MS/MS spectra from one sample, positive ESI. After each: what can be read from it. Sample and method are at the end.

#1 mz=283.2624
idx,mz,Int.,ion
1,135.1138,18,
2,139.1079,13,
3,149.1272,24,
4,153.1242,15,
5,177.1683,28,
6,191.1766,19,
7,195.1707,23,
8,247.2424,87,C18H31+ loss of 2 H2O
9,265.2530,100,C18H33O+ loss of H2O
10,283.2663,69,C18H35O2+ precursor
Annotation: Ion formula C18H35O2+; adduct and structure open. A better scan would help confirm this. (p = 0.98). Observed at 1478 s.

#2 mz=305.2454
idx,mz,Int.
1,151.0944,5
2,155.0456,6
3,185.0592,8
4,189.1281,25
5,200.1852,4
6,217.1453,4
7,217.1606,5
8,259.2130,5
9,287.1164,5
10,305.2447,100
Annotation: Tentative composition C18H34NaO2+. This ion alone may not settle the call. Observed at 1390 s.

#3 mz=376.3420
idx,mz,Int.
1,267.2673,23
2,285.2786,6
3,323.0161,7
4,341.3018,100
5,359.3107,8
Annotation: Tentative composition C21H46NO4+. This ion alone may not settle the call. Observed at 1472 s.

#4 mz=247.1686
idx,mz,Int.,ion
1,151.0733,2,
2,158.9757,3,
3,177.0904,11,C11H13O2+ loss of C5H10
4,188.0089,2,
5,188.9845,2,
6,191.1055,5,C12H15O2+ loss of C4H8
7,205.1222,8,C13H17O2+ loss of C3H6
8,206.0279,1,
9,219.1739,10,C15H23O+ loss of CO
10,247.1697,100,C16H23O2+ precursor
Annotation: Ion C16H23O2+, likely [M+H]+ of C16H22O2; structure open. (p = 0.81). Observed at 1386 s.

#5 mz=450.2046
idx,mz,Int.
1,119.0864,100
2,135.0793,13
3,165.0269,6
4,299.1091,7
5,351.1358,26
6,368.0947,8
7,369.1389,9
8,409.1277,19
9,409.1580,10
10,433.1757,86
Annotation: Losses from the precursor: NH3 to 433.1757. By mass alone: 119.0864 C9H11+. Tentative formulas, best first: C25H28N3O5+, score 0.15. Observed at 1351 s.

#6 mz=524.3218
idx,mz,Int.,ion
1,56.0509,23,C3H6N+
2,123.1160,100,C9H15+
3,138.1266,38,C9H16N+
4,195.1365,23,C12H19O2+
5,255.1620,36,
6,270.1701,73,C14H24NO4+
7,310.1860,16,C13H28NO7+
8,310.2032,51,C17H28NO4+
9,385.2954,17,C22H41O5+ loss of C6H5NO3
10,524.3195,24,C28H46NO8+ precursor
Annotation: Tentative composition C28H46NO8+. (p = 0.53). Observed at 1385 s.

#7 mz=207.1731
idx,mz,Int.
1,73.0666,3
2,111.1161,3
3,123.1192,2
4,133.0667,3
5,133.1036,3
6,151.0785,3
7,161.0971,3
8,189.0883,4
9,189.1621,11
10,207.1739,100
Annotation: Tentative composition C14H23O+. Observed at 1359 s.

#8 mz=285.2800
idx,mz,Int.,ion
1,57.0716,7,C4H9+
2,71.0883,6,
3,123.1222,5,
4,159.1369,7,C9H19O2+ loss of C9H18
5,187.1744,8,
6,239.1610,8,
7,239.2393,6,C16H31O+ loss of C2H6O
8,257.2464,100,C16H33O2+ loss of C2H4
9,267.1944,15,
10,285.2780,53,C18H37O2+ precursor
Annotation: Tentatively ethyl hexadecanoate, CCCCCCCCCCCCCCCC(=O)OCC or a related isomer (C18H36O2, [M+H]+). Likely class: Fatty Acyls. (p = 0.65). Observed at 1455 s.
Structure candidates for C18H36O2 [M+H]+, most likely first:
ethyl hexadecanoate, CCCCCCCCCCCCCCCC(=O)OCC (26%)
Butyl myristate, CCCCCCCCCCCCCC(=O)OCCCC (4%)
none of these (70%)

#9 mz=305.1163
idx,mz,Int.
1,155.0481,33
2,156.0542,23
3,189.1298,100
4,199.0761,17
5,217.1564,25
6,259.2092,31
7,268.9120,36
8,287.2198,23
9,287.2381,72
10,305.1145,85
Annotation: No confident match or formula. Observed at 1369 s.

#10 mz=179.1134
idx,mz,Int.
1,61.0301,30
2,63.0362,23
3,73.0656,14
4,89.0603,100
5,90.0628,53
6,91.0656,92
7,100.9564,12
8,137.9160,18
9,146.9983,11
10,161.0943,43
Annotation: Possibly a dimer of the ion at 90.0628. By mass alone: 61.0301 C2H5O2+. Observed at 1361 s.

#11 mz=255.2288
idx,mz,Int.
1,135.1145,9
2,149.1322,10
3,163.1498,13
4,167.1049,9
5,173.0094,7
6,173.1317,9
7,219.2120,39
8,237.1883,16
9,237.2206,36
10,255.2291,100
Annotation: Unassigned. Observed at 1411 s.

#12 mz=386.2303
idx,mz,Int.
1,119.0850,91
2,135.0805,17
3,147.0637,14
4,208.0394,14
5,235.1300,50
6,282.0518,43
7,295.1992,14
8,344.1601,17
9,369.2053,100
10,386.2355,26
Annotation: Losses from the precursor: NH3 to 369.2053. Tentative formulas, best first: C18H32N3O6+, score 0.18. Observed at 1404 s.

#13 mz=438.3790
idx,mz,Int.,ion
1,89.0630,12,
2,133.0816,8,
3,133.0916,12,
4,177.1134,10,
5,199.2071,7,C13H27O+
6,239.1499,100,C10H23O6+ loss of C13H29N
7,351.1202,28,
8,351.1491,17,
9,369.1417,25,
10,421.3735,13,
Annotation: Tentative composition C23H52NO6+. This ion alone may not settle the call. (p = 0.87). Observed at 1367 s.

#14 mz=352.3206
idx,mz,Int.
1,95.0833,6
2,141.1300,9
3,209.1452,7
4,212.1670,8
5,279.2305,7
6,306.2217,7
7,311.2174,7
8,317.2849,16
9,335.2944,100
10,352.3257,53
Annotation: Losses from the precursor: NH3 to 335.2944, H2O + NH3 to 317.2849. Tentative formulas, best first: C22H42NO2+, score 0.83. The first would be C22H41NO2 as [M+H]+. Assuming C22H42NO2+: fragment formulas: 335.2944 C22H39O2+, 317.2849 C22H37O+, 279.2305 C18H31O2+. Observed at 1395 s.

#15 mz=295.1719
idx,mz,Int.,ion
1,105.0699,26,C8H9+ loss of C12H14O2
2,131.0856,28,C10H11+ loss of C10H12O2
3,143.0855,16,C11H11+ loss of C9H12O2
4,171.1185,29,C13H15+ loss of C7H8O2
5,199.1063,10,
6,259.1481,20,C20H19+ loss of 2 H2O
7,277.1571,26,C20H21O+ loss of H2O
8,277.1703,10,
9,277.2213,15,
10,295.1712,100,C20H23O2+ precursor
Annotation: Ion C20H23O2+, likely [M+H]+ of C20H22O2; structure open. (p = 0.88). Observed at 1351 s.

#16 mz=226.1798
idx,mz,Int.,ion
1,131.0850,7,C10H11+ loss of C3H13NO2
2,143.9594,21,
3,163.1494,13,C12H19+ loss of CH5NO2
4,173.1307,51,
5,184.9608,7,
6,184.9848,13,
7,191.1415,21,C13H19O+ loss of H2O + NH3
8,208.1680,24,C13H22NO+ loss of H2O
9,209.1522,32,C13H21O2+ loss of NH3
10,226.1801,100,C13H24NO2+ precursor
Annotation: Ion C13H24NO2+, likely [M+H]+ of C13H23NO2; structure open. (p = 0.74). Observed at 1466 s.

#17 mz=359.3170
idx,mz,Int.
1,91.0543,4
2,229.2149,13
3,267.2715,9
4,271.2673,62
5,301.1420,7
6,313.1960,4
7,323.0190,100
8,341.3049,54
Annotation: Ion formula C21H43O4+; adduct and structure open. A better scan would help confirm this. Some main peaks are unassigned, so the spectrum may be mixed. Observed at 1467 s.

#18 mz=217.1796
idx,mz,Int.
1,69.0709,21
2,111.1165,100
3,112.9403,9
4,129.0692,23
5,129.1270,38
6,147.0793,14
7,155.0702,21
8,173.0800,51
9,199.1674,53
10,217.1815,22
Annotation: Ion C12H25O3+, likely [M+H]+ of C12H24O3; structure open. Observed at 1355 s.

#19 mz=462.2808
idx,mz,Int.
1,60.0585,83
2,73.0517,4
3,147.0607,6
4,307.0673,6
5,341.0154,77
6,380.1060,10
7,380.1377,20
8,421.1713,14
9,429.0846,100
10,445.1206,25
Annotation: Likely siloxane background ion. (p = 0.95). Observed at 1399 s.

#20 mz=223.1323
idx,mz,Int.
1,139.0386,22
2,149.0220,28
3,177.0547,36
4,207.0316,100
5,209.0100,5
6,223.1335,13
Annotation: Ion C13H19O3+, likely [M+H]+ of C13H18O3; structure open. Observed at 1357 s.

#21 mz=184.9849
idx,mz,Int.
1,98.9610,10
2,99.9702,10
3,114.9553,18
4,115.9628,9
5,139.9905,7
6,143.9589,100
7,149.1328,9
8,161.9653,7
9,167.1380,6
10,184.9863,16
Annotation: Likely inorganic or metal-containing ion. (p = 0.80). Observed at 1363 s.

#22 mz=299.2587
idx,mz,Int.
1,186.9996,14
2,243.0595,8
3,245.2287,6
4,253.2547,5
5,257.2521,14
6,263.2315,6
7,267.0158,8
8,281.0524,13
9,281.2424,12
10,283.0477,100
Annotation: Ion formula C18H35O3+; adduct and structure open. A better scan would help confirm this. Some main peaks are unassigned, so the spectrum may be mixed. Observed at 1366 s.

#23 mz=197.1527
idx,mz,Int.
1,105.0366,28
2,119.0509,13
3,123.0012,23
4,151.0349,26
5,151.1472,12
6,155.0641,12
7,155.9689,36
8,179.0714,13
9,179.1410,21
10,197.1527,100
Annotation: Tentative composition C12H21O2+. Observed at 1365 s.

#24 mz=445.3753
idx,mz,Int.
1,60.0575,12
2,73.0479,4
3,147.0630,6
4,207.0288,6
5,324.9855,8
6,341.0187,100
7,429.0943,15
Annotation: Likely siloxane background ion. (p = 0.95). Observed at 1467 s.

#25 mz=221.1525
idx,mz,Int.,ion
1,57.0714,6,C4H9+ loss of C10H12O2
2,111.0822,4,C7H11O+ loss of C7H10O
3,137.0968,6,C9H13O+ loss of C5H8O
4,153.0903,9,C9H13O2+ loss of C5H8
5,165.0920,21,C10H13O2+ loss of C4H8
6,175.1478,10,C13H19+ loss of CH2O2
7,179.1026,5,
8,193.1567,33,
9,203.1449,8,C14H19O+ loss of H2O
10,221.1537,100,C14H21O2+ precursor
Annotation: Ion C14H21O2+, likely [M+H]+ of C14H20O2; structure open. A better scan would help confirm this. (p = 0.89). Observed at 1349 s.
Structure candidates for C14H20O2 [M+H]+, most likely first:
2,6-Di-tert-butyl-1,4-benzoquinone, CC(C)(C)C1=CC(=O)C=C(C(C)(C)C)C1=O (27%)
3,5-Di-tert-butyl-o-benzoquinone, CC(C)(C)C1=CC(=O)C(=O)C(C(C)(C)C)=C1 (10%)
CC(C)(C)C1=CC(=O)C(C(C)(C)C)=CC1=O (4%)
none of these (59%)

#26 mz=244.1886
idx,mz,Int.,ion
1,163.1515,34,
2,180.1672,13,
3,181.1582,43,C12H21O+ loss of CH5NO2
4,198.1260,21,
5,198.1852,11,C12H24NO+ loss of CH2O2
6,208.1701,18,C13H22NO+ loss of 2 H2O
7,226.1739,69,
8,227.1628,75,C13H23O3+ loss of NH3
9,227.2016,14,
10,244.1891,100,C13H26NO3+ precursor
Annotation: Tentative composition C13H26NO3+. A better scan would help confirm this. (p = 0.86). Observed at 1478 s.
Structure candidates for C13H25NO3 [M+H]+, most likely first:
N-Undecanoylglycine, CCCCCCCCCCC(=O)NCC(=O)O (11%)
none of these (89%)

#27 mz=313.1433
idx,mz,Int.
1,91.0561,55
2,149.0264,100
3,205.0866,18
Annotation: Ion formula C19H21O4+; adduct and structure open. A better scan would help confirm this. Some main peaks are unassigned, so the spectrum may be mixed. Observed at 1349 s.

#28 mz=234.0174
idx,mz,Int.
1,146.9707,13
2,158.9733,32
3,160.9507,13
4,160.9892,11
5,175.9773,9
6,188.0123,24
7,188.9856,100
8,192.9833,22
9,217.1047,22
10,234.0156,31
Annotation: Likely inorganic or metal-containing ion. (p = 0.80). Observed at 1354 s.

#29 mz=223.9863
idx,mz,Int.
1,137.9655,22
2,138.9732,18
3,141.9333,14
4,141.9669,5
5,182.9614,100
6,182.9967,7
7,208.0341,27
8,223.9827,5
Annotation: Likely inorganic or metal-containing ion. (p = 0.80). Observed at 1352 s.

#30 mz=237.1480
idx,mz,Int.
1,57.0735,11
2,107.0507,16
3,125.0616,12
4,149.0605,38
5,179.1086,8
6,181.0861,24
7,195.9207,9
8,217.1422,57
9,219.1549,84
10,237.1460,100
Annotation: Losses from the precursor: HF to 217.1422, C4H8 to 181.0861. Observed at 1357 s.

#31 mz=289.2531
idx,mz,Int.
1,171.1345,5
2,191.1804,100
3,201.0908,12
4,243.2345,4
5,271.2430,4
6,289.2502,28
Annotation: Tentative formulas, best first: C20H33O+, score 0.88. Assuming C20H33O+: peaks explained: 271.2430 C20H31+, 191.1804 C14H23+. Observed at 1363 s.

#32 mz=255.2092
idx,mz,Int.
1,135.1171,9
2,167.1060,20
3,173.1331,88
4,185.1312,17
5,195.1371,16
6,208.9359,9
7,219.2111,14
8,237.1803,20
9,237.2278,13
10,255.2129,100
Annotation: By mass alone: 173.1331 C13H17+. Tentative formulas, best first: C19H27+, score 0.35; C14H27N2O2+, score 0.09. Observed at 1378 s.

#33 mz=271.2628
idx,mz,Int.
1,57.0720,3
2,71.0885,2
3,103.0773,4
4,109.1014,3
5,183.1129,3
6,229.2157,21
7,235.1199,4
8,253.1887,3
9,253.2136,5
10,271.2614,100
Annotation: Ion C17H35O2+, likely [M+H]+ of C17H34O2; structure open. Observed at 1362 s.

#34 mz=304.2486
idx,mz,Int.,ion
1,69.0721,21,
2,111.1172,89,C8H15+ loss of C8H19NO4
3,185.1242,6,
4,199.1701,100,C12H23O2+ loss of C4H11NO2
5,235.1039,5,
6,267.9084,8,
7,287.2150,16,
Annotation: Likely 2,2,4-Trimethyl-1,3-pentadienol diisobutyrate, CC(C)C(=O)OCC(C)(C)C(OC(=O)C(C)C)C(C)C (C16H30O4, [M+NH4]+). (p = 0.86). Observed at 1352 s.
Structure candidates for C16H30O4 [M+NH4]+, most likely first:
2,2,4-Trimethyl-1,3-pentadienol diisobutyrate, CC(C)C(=O)OCC(C)(C)C(OC(=O)C(C)C)C(C)C (86%)
none of these (14%)

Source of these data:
Organism: Aspergillus sydowii
MS platform: TripleTOF 5600
Study design: Aspergillus sydowii was grown at optimal (1 M) and saturated (5.13 M) NaCl to study the metabolome under hypersaline stress. Culture supernatants were compared with their matching salt media controls without the fungus.
Material: culture supernatant
Time: 4 days
Method: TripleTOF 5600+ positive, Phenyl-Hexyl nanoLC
Treatment: 1 M NaCl (optimal)
Strain: EXF-12860
Data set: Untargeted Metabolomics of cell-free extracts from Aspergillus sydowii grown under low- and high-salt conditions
